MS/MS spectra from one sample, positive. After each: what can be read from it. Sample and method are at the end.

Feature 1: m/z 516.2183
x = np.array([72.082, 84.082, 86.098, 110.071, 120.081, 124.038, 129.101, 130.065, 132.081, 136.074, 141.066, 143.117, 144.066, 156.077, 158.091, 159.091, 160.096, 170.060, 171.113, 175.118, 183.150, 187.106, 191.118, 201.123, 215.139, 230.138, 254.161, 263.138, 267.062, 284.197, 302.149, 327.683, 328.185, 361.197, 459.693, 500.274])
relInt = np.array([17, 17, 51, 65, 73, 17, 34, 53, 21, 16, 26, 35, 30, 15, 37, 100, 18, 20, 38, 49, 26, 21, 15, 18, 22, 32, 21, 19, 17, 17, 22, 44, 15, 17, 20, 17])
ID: Small ions: 171.113 C8H15N2O2+, 156.077 C6H10N3O2+, 144.066 C6H10NO3+, 141.066 C6H9N2O2+, 132.081 C9H10N+, 130.065 C9H8N+, 110.071 C5H8N3+. Often a marker: 130.065 (indole methylene), 110.071 (histidine immonium); isomers are possible. Formula: undetermined. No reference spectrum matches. tR 3.6 min.

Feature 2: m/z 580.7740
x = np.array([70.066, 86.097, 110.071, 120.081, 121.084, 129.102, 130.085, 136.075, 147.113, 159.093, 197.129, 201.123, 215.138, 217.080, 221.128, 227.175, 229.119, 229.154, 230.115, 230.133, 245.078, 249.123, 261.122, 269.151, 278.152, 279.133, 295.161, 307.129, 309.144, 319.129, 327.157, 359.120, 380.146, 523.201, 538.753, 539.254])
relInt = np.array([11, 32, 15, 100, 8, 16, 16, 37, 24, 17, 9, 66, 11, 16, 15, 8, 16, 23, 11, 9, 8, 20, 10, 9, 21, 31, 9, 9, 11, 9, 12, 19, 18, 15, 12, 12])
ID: Small ions: 110.071 C5H8N3+, 86.097 C5H12N+. Often a marker: 110.071 (histidine immonium), 86.097 (leucine or isoleucine immonium); isomers are possible. Formula: undetermined. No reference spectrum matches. tR 3.6 min.

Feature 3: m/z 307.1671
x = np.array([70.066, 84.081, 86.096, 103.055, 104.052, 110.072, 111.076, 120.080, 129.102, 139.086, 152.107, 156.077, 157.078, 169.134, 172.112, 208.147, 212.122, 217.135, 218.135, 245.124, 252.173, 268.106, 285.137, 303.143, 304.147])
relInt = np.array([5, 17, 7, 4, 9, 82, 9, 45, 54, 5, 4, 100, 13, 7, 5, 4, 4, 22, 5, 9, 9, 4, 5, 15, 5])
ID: Small ions: 86.096 C5H12N+. Formula: undetermined. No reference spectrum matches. tR 3.6 min.

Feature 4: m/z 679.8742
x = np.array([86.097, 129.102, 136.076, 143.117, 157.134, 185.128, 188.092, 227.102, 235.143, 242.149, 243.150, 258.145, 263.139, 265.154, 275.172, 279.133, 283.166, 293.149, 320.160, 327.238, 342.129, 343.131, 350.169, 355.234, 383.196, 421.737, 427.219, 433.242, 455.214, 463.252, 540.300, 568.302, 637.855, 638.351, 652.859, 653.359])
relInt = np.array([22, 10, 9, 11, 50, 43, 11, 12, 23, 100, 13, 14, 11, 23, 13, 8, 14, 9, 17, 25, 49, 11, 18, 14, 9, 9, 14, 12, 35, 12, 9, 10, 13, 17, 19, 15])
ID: Small ions: 157.134 C8H17N2O+, 136.076 C8H10NO+. Formula: undetermined. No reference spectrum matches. tR 3.7 min.

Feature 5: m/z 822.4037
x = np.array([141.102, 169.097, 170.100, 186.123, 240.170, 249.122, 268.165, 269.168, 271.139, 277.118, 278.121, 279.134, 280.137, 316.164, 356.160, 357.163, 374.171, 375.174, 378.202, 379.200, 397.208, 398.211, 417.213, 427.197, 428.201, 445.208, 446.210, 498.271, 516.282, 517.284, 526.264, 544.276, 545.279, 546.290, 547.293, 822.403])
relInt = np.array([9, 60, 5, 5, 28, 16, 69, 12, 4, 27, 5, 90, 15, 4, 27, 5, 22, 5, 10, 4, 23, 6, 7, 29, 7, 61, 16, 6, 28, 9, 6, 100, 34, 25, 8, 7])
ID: Ion C41H56N7O11+, likely [M+H]+ of C41H55N7O11; structure open. Class: Carboxylic acids and derivatives. Estimated probability 0.86. tR 3.7 min.
Annotated peaks: m/z 141.102 C7H13N2O+; m/z 169.097 C8H13N2O2+; m/z 186.123 C8H16N3O2+; m/z 240.170 C12H22N3O2+; m/z 249.122 C13H17N2O3+; m/z 268.165 C13H22N3O3+; m/z 277.118 C14H17N2O4+; m/z 279.134 C14H19N2O4+; m/z 316.164 C17H22N3O3+; m/z 378.202 C19H28N3O5+; m/z 822.403 precursor

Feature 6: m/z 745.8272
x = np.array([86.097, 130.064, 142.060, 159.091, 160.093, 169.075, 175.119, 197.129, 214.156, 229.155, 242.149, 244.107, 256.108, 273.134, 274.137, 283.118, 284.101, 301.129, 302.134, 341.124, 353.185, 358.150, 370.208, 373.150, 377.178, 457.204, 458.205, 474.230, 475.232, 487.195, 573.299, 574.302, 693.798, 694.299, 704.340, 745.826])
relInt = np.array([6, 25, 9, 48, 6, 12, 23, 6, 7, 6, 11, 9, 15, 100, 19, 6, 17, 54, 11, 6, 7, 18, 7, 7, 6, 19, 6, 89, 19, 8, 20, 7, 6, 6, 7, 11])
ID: Small ions: 159.091 C10H11N2+. Often a marker: 159.091 (tryptophan immonium); isomers are possible. Formula: undetermined. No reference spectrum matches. tR 3.7 min.

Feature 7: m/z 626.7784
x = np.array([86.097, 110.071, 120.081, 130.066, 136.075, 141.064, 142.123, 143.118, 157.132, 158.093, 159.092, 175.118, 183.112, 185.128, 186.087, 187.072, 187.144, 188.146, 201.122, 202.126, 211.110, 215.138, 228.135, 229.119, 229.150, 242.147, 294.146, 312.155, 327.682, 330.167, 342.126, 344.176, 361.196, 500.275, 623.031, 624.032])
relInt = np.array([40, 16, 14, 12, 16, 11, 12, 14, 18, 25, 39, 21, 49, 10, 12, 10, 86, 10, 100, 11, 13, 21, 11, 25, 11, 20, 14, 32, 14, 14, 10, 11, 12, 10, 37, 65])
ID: Small ions: 159.092 C10H11N2+, 143.118 C7H15N2O+, 142.123 C8H16NO+, 130.066 C9H8N+, 110.071 C5H8N3+, 86.097 C5H12N+. Often a marker: 159.092 (tryptophan immonium), 110.071 (histidine immonium), 86.097 (leucine or isoleucine immonium); isomers are possible. Formula: undetermined. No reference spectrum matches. tR 3.7 min.

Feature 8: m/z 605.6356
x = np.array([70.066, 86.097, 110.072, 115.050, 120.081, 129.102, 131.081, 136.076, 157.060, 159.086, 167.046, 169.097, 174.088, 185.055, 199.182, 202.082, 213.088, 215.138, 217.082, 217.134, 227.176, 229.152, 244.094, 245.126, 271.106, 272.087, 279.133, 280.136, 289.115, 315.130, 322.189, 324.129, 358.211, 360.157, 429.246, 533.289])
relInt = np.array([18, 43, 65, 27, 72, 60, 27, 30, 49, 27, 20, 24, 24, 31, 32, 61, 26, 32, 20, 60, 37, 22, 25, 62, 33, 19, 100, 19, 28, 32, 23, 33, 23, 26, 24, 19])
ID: Small ions: 169.097 C8H13N2O2+, 157.060 C6H9N2O3+, 136.076 C8H10NO+, 131.081 C5H11N2O2+, 115.050 C4H7N2O2+, 86.097 C5H12N+. Often a marker: 136.076 (tyrosine immonium), 86.097 (leucine or isoleucine immonium); isomers are possible. Formula: undetermined. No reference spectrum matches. tR 3.8 min.

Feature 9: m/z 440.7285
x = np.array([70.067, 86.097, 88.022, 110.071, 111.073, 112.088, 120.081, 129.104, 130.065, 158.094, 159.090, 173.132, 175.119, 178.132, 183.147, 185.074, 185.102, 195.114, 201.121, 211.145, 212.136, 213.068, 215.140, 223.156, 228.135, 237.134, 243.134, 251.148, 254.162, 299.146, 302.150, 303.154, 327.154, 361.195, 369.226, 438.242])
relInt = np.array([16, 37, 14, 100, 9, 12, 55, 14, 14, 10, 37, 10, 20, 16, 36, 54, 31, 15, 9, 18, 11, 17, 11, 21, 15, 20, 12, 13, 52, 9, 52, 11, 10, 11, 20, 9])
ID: Small ions: 130.065 C9H8N+, 110.071 C5H8N3+. Often a marker: 110.071 (histidine immonium); isomers are possible. Formula: undetermined. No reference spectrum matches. tR 3.8 min.

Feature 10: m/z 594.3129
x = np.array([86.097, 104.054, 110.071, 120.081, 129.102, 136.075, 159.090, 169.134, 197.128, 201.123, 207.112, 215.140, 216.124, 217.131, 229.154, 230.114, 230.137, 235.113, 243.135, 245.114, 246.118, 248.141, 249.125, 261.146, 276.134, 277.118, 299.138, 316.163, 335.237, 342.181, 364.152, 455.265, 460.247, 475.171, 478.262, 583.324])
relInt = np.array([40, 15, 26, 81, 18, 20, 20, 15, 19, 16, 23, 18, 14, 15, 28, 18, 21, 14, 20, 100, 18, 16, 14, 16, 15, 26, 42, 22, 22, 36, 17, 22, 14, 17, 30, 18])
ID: Ion C28H44N5O9+, likely [M+H]+ of C28H43N5O9; structure open. A better scan would help confirm this. Estimated probability 0.87. tR 3.8 min.
Annotated peaks: m/z 86.097 C5H12N+; m/z 110.071 C5H8N3+; m/z 136.075 C8H10NO+; m/z 169.134 C9H17N2O+; m/z 197.128 C10H17N2O2+; m/z 201.123 C9H17N2O3+; m/z 207.112 C11H15N2O2+; m/z 216.124 C11H14N5+; m/z 229.154 C11H21N2O3+; m/z 230.114 C9H16N3O4+; m/z 245.114 C10H17N2O5+; m/z 248.141 C15H20O3+•; m/z 261.146 C14H19N3O2+•; m/z 276.134 C14H18N3O3+; m/z 277.118 C14H17N2O4+; m/z 299.138 C17H19N2O3+; m/z 335.237 C24H31O+; m/z 342.181 C19H24N3O3+; m/z 460.247 C27H32N4O3+•; m/z 478.262 C20H38N4O9+•

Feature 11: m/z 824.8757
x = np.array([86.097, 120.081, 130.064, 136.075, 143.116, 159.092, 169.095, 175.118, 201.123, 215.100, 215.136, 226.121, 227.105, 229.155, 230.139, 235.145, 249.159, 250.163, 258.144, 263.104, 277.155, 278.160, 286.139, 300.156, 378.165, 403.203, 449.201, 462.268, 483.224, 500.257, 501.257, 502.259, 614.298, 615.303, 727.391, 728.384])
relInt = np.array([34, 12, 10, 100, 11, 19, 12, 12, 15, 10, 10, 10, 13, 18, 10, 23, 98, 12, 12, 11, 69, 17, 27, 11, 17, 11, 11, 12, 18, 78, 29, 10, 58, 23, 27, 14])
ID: Small ions: 159.092 C10H11N2+, 130.064 C9H8N+, 86.097 C5H12N+. Often a marker: 159.092 (tryptophan immonium), 86.097 (leucine or isoleucine immonium); isomers are possible. Formula: undetermined. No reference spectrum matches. tR 3.8 min.

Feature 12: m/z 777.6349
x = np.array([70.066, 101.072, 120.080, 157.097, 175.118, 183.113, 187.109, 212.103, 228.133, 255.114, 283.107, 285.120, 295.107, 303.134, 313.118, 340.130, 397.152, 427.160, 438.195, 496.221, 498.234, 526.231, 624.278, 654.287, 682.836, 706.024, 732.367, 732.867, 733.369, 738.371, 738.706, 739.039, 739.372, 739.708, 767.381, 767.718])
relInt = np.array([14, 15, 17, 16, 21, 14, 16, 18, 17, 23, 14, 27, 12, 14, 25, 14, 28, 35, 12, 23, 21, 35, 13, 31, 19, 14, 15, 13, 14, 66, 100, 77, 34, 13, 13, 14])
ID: Small ions: 101.072 C4H9N2O+. Formula: undetermined. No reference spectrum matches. tR 3.8 min.

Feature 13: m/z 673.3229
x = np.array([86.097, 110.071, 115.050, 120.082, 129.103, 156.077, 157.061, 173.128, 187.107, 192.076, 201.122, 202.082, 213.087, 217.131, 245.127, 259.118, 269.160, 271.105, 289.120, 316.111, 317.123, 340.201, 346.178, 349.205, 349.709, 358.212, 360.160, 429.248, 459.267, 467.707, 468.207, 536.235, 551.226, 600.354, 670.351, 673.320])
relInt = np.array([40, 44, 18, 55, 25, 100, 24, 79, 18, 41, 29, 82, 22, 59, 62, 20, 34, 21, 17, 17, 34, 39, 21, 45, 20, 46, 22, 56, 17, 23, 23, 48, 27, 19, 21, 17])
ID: Small ions: 157.061 C6H9N2O3+, 156.077 C6H10N3O2+, 115.050 C4H7N2O2+, 110.071 C5H8N3+, 86.097 C5H12N+. Often a marker: 110.071 (histidine immonium), 86.097 (leucine or isoleucine immonium); isomers are possible. Formula: undetermined. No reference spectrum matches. tR 3.9 min.

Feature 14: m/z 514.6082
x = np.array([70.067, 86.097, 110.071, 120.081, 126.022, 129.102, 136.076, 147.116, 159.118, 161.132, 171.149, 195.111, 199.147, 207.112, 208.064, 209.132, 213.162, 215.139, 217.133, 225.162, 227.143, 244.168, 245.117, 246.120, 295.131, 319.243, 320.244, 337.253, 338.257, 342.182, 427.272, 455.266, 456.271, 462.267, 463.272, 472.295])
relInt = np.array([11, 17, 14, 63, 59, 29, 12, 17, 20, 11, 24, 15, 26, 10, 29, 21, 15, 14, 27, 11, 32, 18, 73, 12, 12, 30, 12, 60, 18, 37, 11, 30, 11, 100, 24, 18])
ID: Small ions: 171.149 C9H19N2O+, 136.076 C8H10NO+, 110.071 C5H8N3+. Formula: undetermined. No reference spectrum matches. tR 3.9 min.

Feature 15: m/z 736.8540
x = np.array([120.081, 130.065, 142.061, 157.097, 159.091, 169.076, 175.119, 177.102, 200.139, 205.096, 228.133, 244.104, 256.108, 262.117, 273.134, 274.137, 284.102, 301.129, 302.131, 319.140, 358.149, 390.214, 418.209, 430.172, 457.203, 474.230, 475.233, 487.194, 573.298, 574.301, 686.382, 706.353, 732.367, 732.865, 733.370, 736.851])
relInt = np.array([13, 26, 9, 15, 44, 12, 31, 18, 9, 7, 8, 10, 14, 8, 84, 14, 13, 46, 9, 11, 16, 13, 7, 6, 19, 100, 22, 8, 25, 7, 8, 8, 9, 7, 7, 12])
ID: Small ions: 159.091 C10H11N2+, 157.097 C7H13N2O2+, 142.061 C5H8N3O2+, 130.065 C9H8N+. Often a marker: 159.091 (tryptophan immonium), 130.065 (indole methylene); isomers are possible. Formula: undetermined. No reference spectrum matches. tR 3.9 min.

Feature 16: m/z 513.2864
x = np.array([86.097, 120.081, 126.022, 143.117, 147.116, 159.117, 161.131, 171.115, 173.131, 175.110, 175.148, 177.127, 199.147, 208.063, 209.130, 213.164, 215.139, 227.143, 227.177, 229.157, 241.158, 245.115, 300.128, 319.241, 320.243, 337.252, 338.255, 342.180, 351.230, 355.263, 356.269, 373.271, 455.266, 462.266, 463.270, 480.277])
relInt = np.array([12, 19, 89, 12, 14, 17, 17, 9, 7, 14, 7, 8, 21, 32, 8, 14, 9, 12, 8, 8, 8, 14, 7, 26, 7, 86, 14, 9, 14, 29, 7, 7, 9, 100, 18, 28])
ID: Small ions: 159.117 C12H15+, 147.116 C11H15+. Formula: undetermined. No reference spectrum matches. tR 3.9 min.

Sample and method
Species: Mus musculus
MS platform: impact
Study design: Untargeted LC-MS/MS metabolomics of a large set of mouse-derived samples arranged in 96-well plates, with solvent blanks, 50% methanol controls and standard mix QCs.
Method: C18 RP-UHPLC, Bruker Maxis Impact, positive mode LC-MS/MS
